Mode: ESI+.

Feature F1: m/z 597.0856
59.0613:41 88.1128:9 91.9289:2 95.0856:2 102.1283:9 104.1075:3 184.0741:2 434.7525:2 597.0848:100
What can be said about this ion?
By mass alone: 104.1075 C5H14NO+, 102.1283 C6H16N+, 88.1128 C5H14N+, 59.0613 C2H7N2+. Retention time: 2.7 min.

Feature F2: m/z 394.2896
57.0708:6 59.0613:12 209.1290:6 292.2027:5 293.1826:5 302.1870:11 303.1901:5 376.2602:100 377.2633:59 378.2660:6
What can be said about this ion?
Precursor loses NH3 to 377.2633. Best ion formula, uncertain: C21H37N4O3+. What was isolated is the M+1 isotope of that ion. Retention time: 2.0 min.

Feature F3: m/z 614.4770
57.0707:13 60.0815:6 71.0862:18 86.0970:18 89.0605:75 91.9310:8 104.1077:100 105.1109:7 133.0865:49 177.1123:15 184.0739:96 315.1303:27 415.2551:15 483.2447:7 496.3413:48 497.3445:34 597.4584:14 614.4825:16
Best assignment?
By mass alone: 104.1077 C5H14NO+, 89.0605 C4H9O2+, 86.0970 C5H12N+, 71.0862 C5H11+, 57.0707 C4H9+. Retention time: 3.9 min.

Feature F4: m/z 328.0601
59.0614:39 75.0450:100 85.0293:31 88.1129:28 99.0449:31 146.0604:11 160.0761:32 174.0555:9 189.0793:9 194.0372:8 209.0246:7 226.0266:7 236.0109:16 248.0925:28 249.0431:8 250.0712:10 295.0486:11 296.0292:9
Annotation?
Reads as metal adduct ion. Retention time: 1.9 min.

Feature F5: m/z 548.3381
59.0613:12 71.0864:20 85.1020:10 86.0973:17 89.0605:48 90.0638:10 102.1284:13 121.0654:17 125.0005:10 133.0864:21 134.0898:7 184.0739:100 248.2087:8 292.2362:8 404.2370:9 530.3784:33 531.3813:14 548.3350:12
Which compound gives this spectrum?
Best ion formula, uncertain: C27H51NO8P+. This scan alone may not settle the call. Retention time: 3.3 min.

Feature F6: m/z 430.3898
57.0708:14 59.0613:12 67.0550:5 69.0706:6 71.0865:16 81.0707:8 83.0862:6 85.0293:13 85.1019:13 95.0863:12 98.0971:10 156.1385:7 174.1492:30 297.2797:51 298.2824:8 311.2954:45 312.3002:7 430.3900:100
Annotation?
Peaks explained: 311.2954 C20H39O2+, 297.2797 C19H37O2+, 174.1492 C9H20NO2+, 71.0865 C5H11+. Ion C25H52NO4+, likely [M+H]+ of C25H51NO4; structure open. Class: Fatty Acyls. Retention time: 5.1 min.

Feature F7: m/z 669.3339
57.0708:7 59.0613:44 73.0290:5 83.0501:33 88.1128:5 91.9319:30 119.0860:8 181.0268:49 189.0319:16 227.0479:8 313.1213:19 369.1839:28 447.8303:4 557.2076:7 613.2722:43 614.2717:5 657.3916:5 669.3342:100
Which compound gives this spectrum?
Precursor loses C4H8 to 613.2722. By mass alone: 88.1128 C5H14N+, 73.0290 C3H5O2+, 59.0613 C2H7N2+, 57.0708 C4H9+. Retention time: 6.1 min.

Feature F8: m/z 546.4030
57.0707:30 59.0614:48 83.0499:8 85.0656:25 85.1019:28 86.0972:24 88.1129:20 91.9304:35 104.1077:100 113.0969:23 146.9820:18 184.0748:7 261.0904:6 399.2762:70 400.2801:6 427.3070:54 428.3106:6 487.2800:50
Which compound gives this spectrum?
By mass alone: 104.1077 C5H14NO+, 86.0972 C5H12N+, 85.1019 C6H13+, 59.0614 C2H7N2+, 57.0707 C4H9+. Retention time: 6.1 min.

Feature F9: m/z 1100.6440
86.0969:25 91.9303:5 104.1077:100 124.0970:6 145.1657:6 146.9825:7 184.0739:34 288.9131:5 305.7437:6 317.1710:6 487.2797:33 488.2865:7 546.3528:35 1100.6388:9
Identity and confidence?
By mass alone: 104.1077 C5H14NO+, 86.0969 C5H12N+. Retention time: 5.0 min.

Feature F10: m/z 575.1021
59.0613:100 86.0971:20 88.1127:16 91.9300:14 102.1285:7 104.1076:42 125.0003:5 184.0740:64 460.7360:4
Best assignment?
By mass alone: 104.1076 C5H14NO+, 102.1285 C6H16N+, 88.1127 C5H14N+, 86.0971 C5H12N+, 59.0613 C2H7N2+. Retention time: 2.7 min.

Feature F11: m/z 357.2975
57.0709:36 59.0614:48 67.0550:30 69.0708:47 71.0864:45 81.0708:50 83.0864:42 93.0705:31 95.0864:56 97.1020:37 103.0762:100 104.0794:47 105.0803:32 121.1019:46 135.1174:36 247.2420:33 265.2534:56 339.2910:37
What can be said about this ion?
Best ion formula, uncertain: C21H41O4+. This scan alone may not settle the call. Retention time: 3.3 min.

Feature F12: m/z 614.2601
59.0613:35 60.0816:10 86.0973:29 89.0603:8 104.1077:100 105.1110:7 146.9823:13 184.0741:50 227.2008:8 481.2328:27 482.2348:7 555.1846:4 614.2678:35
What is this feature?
By mass alone: 104.1077 C5H14NO+, 89.0603 C4H9O2+, 86.0973 C5H12N+, 60.0816 C3H10N+, 59.0613 C2H7N2+. Retention time: 3.1 min.

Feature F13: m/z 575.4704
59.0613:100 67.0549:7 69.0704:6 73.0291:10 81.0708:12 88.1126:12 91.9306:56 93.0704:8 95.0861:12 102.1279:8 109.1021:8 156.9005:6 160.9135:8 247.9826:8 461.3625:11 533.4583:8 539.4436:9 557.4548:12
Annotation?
By mass alone: 95.0861 C7H11+, 88.1126 C5H14N+, 81.0708 C6H9+, 73.0291 C3H5O2+, 59.0613 C2H7N2+. Retention time: 6.4 min.

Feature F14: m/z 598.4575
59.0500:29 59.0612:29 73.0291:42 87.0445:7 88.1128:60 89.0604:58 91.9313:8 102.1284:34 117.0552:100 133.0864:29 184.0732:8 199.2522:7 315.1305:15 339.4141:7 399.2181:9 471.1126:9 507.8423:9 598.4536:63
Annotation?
Main product ions: 117.0552 C5H9O3+, 89.0604 C4H9O2+, 73.0291 C3H5O2+, 59.0500 C3H7O+. Best ion formula, uncertain: C30H64NO10+. Retention time: 4.4 min.

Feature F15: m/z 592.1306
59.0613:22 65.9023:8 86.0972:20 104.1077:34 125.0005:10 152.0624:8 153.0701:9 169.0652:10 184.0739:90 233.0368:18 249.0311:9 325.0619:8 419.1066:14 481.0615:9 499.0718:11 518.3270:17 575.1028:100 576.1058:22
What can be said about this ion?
By mass alone: 104.1077 C5H14NO+, 86.0972 C5H12N+, 59.0613 C2H7N2+. Ranked ion formulas (unconfirmed): C20H27N5O14P+ 0.16. Retention time: 2.7 min.

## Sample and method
Organism: Homo sapiens
Acquired on: Q-Exactive
Study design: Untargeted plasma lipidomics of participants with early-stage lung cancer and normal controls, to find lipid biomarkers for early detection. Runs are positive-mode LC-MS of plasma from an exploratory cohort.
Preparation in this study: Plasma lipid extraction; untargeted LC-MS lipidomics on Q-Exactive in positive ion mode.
Clinical group: normal control
Method: positive mode LC-MS, Q-Exactive
Material: plasma
Dataset: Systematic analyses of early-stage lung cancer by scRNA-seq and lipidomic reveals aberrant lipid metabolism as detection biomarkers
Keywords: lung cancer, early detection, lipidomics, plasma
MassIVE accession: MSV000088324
